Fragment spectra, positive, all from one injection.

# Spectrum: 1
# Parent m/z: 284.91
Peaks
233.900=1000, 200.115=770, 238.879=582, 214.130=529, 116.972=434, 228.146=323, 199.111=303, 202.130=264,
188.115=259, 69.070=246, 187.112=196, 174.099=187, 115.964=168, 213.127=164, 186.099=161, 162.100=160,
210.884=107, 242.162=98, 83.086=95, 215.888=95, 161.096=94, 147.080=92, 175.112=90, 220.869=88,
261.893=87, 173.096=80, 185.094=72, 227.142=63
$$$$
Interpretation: Likely inorganic or metal-containing ion. This scan alone may not settle the call. Confidence 0.78. Retention 5.2 min.

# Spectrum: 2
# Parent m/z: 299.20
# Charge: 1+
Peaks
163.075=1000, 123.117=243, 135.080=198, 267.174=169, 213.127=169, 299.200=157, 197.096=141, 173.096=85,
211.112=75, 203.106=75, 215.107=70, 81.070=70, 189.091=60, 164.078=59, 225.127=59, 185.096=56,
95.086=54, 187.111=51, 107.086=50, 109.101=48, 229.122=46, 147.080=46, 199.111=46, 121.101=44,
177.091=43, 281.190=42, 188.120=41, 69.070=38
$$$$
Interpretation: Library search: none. No confident formula. Small ions: 173.096 C12H13O+, 135.080 C9H11O+, 123.117 C9H15+, 95.086 C7H11+, 81.070 C6H9+. Retention 5.2 min.

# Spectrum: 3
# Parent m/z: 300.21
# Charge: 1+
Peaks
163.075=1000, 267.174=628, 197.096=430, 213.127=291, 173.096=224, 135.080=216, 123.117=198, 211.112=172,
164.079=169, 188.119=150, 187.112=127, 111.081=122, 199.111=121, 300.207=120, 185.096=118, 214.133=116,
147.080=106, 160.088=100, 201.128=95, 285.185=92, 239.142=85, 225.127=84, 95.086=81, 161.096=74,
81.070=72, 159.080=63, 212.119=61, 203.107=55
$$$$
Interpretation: Probably not a sample metabolite as such: calcium adduct ion, CaC14H32N2O2+. Confidence 0.53. Retention 5.2 min.

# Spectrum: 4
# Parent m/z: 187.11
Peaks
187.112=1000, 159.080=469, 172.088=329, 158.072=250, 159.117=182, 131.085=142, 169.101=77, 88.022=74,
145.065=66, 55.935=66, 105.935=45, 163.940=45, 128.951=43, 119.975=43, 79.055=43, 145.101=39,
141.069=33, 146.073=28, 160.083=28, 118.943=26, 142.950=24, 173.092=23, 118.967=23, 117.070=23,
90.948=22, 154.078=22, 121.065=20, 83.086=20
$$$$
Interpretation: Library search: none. No confident formula. Small ions: 169.101 C13H13+, 159.117 C12H15+, 159.080 C11H11O+, 145.101 C11H13+, 145.065 C10H9O+, 131.085 C10H11+, 79.055 C6H7+. Retention 5.2 min.

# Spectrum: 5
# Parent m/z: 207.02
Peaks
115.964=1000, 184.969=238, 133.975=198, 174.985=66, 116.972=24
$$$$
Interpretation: Likely inorganic or metal-containing ion. Confidence 0.80. Retention 5.2 min.

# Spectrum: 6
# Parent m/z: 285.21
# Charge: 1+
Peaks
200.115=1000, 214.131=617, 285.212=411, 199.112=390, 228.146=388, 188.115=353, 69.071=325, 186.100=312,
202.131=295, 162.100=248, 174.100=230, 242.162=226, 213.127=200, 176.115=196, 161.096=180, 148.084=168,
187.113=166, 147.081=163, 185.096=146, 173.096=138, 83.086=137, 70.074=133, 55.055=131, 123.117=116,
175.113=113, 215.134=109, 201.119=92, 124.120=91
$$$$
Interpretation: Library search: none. No confident formula. Small ions: 123.117 C9H15+, 83.086 C6H11+. Retention 5.2 min.

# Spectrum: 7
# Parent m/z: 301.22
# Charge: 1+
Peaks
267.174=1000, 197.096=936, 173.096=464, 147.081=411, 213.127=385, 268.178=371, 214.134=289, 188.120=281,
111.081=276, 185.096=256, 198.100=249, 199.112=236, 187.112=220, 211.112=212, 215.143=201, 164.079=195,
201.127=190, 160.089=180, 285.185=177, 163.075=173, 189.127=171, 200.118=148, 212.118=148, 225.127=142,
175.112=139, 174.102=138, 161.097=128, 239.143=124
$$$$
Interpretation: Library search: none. No confident formula. Small ions: 111.081 C7H11O+. Retention 5.2 min.

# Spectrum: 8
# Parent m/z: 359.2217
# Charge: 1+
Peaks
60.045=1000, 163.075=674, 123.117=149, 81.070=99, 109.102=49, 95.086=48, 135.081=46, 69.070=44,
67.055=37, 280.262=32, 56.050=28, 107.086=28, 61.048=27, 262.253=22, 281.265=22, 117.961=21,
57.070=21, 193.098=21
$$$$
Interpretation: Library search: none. No confident formula. Small ions: 123.117 C9H15+, 81.070 C6H9+. Retention 5.2 min.

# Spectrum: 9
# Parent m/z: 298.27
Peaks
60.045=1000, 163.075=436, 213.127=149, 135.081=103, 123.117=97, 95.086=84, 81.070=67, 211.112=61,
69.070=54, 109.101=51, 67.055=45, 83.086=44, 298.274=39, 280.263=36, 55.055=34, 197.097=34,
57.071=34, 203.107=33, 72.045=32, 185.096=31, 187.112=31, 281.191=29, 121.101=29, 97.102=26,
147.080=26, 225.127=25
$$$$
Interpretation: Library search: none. No confident formula. Small ions: 95.086 C7H11+, 81.070 C6H9+, 69.070 C5H9+. Retention 5.2 min.

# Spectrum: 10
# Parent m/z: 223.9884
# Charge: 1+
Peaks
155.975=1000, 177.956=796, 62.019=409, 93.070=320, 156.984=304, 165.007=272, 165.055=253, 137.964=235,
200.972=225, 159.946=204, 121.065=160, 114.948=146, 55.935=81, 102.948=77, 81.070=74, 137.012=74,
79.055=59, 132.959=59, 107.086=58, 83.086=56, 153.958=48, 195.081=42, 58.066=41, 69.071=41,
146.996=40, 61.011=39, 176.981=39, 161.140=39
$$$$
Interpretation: Likely inorganic or metal-containing ion. Confidence 0.80. Retention 5.2 min.

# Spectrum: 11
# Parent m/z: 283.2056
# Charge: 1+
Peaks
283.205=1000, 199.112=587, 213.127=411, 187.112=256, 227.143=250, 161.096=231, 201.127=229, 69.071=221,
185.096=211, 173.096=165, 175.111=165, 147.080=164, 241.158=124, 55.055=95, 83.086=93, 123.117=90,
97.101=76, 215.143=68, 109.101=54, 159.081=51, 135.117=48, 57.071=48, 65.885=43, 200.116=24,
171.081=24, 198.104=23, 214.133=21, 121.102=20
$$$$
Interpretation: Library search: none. No confident formula. Small ions: 173.096 C12H13O+, 147.080 C10H11O+, 135.117 C10H15+, 123.117 C9H15+, 109.101 C8H13+, 97.101 C7H13+, 83.086 C6H11+, 69.071 C5H9+. Retention 5.2 min.

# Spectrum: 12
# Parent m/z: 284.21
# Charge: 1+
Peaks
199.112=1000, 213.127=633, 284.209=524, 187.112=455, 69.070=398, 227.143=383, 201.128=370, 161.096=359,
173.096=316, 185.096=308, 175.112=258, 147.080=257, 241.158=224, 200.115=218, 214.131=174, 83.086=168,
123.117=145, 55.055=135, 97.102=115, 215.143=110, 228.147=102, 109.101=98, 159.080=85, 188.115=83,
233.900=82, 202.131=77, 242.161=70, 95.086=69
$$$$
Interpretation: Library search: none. No confident formula. Small ions: 123.117 C9H15+, 109.101 C8H13+, 97.102 C7H13+, 95.086 C7H11+, 83.086 C6H11+, 69.070 C5H9+. Retention 5.2 min.

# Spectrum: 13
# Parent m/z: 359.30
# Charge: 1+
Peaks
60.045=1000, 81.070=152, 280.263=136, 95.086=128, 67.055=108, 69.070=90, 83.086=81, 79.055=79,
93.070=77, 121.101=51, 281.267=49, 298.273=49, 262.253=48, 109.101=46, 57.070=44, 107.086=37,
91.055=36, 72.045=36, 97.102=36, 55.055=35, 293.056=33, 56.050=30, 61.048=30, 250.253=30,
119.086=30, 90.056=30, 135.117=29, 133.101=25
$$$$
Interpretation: Tentative composition C20H40NO4+. The selected precursor is its M+1 isotope peak. Confidence 0.89. Retention 5.2 min.

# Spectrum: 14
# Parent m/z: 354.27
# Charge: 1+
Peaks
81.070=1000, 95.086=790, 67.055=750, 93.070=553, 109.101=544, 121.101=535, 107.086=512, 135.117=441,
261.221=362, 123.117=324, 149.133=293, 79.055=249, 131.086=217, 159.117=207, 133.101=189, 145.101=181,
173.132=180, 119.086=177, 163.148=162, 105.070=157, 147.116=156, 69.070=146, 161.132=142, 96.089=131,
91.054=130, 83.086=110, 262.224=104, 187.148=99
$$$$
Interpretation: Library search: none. No confident formula. Small ions: 149.133 C11H17+, 145.101 C11H13+, 135.117 C10H15+, 133.101 C10H13+, 131.086 C10H11+, 123.117 C9H15+, 121.101 C9H13+, 119.086 C9H11+, 109.101 C8H13+, 107.086 C8H11+, 105.070 C8H9+, 95.086 C7H11+, 93.070 C7H9+, 91.054 C7H7+, 83.086 C6H11+, 81.070 C6H9+, 79.055 C6H7+, 69.070 C5H9+, 67.055 C5H7+. Retention 5.2 min.

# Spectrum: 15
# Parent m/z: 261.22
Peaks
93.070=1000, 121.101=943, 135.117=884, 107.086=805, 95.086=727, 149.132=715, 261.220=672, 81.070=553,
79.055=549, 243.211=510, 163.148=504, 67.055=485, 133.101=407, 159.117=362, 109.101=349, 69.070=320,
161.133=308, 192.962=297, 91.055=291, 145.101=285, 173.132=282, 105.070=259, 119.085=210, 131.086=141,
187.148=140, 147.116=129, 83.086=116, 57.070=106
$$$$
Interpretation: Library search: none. No confident formula. Small ions: 173.132 C13H17+, 163.148 C12H19+, 161.133 C12H17+, 159.117 C12H15+, 149.132 C11H17+, 135.117 C10H15+, 133.101 C10H13+, 131.086 C10H11+, 121.101 C9H13+, 109.101 C8H13+, 107.086 C8H11+, 105.070 C8H9+, 95.086 C7H11+, 93.070 C7H9+, 91.055 C7H7+, 83.086 C6H11+, 81.070 C6H9+, 79.055 C6H7+, 69.070 C5H9+, 67.055 C5H7+, 57.070 C4H9+. Commonly read as 91.055 (benzyl or tropylium), though other structures fit. Retention 5.2 min.

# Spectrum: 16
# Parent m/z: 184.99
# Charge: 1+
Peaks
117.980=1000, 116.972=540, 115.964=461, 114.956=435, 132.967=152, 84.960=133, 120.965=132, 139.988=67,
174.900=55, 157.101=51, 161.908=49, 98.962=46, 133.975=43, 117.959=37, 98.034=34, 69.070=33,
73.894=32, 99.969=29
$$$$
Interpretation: Likely inorganic or metal-containing ion. Confidence 0.80. Retention 5.3 min.

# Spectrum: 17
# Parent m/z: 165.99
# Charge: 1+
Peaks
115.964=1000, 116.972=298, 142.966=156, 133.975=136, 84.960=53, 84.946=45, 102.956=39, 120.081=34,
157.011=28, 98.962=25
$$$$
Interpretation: Likely inorganic or metal-containing ion. Confidence 0.80. Retention 5.3 min.

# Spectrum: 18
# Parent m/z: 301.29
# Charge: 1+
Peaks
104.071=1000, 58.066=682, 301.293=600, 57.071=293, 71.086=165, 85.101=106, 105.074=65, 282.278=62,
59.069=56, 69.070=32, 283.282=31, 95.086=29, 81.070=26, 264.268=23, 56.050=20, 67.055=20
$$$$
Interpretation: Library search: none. No confident formula. Small ions: 85.101 C6H13+, 71.086 C5H11+. Retention 5.3 min.

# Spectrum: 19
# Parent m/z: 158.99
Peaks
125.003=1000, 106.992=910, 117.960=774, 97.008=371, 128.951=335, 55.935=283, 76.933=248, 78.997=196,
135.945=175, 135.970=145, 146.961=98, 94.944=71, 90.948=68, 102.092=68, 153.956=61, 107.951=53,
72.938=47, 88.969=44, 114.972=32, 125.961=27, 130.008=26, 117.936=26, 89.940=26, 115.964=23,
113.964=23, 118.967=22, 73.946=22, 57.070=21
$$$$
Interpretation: Likely inorganic or metal-containing ion. Confidence 0.80. Retention 5.3 min.

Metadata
Sample origin: Euphorbiaceae
Mass spectrometer: Q-Exactive Plus
Preparation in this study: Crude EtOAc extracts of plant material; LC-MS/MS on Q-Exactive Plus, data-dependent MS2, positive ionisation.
Material: plant crude extract
Method: Q-Exactive Plus, ddMS2, positive mode
Extract: ethyl acetate
Setting: New Caledonia
Study: New Caledonian Euphorbiaceae part2
